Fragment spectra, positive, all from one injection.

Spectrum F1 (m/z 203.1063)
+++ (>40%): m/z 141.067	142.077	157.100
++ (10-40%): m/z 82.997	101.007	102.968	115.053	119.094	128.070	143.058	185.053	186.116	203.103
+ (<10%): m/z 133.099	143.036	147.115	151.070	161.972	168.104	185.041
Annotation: Tentative composition C13H15O2+. This spectrum alone may not be enough to confirm it. Observed at 93 s.

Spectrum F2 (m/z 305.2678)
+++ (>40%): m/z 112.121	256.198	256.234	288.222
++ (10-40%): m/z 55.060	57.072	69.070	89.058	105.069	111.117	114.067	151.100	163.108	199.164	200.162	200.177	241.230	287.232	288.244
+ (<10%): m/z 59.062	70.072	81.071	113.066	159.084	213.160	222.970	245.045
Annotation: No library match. Formula: undetermined. Fragments with one fitting formula: 105.069 C8H9+, 81.071 C6H9+, 69.070 C5H9+. Observed at 94 s.

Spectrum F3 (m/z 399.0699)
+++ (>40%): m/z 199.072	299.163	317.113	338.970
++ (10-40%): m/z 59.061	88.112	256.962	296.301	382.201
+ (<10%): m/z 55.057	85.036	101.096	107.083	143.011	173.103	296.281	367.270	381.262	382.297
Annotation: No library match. Formula: undetermined. Fragments with one fitting formula: 88.112 C5H14N+, 59.061 C2H7N2+. Observed at 94 s.

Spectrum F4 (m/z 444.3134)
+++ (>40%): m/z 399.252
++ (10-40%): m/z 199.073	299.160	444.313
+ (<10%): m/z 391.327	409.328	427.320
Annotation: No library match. Ranked ion formulas (unconfirmed): C27H42NO4+, score 0.09. Observed at 71 s.

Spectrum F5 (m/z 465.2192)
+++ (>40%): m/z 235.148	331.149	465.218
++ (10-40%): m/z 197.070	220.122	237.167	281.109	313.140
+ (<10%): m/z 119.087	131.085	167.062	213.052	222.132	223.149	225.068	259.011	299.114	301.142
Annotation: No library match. Ranked ion formulas (unconfirmed): C18H33N4O10+, score 0.09. Observed at 112 s.

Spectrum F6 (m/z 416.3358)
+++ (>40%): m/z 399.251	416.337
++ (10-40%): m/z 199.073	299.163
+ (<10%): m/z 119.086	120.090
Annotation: Tentative composition C23H46NO5+. Some main peaks are unassigned, so the spectrum may be mixed. Observed at 69 s.

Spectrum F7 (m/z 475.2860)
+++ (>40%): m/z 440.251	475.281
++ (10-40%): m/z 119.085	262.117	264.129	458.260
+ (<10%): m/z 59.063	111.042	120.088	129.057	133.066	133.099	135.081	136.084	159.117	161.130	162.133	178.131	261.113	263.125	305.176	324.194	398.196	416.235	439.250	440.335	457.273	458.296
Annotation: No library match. Formula: undetermined. Neutral losses: NH3 to 458.260, H2O + NH3 to 440.251. Fragments with one fitting formula: 119.085 C9H11+. Observed at 62 s.

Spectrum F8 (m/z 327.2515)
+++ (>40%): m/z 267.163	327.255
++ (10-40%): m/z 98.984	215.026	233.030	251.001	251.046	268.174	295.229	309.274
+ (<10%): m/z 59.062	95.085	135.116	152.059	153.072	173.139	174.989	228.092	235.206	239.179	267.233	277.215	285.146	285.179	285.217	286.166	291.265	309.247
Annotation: Tentative composition C19H35O4+. This spectrum alone may not be enough to confirm it. Observed at 86 s.

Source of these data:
Organism: Mus musculus
Study design: Tibialis anterior muscle from wild type mice and mdx/mTR mice, a model of muscular dystrophy, was profiled by metabolomics and shotgun lipidomics. The two genotype groups (6 mice each) are compared.
Material: tibialis anterior skeletal muscle
Genotype: mdx/mTR mutant
Health: muscular dystrophy model
Method: positive mode
Dataset: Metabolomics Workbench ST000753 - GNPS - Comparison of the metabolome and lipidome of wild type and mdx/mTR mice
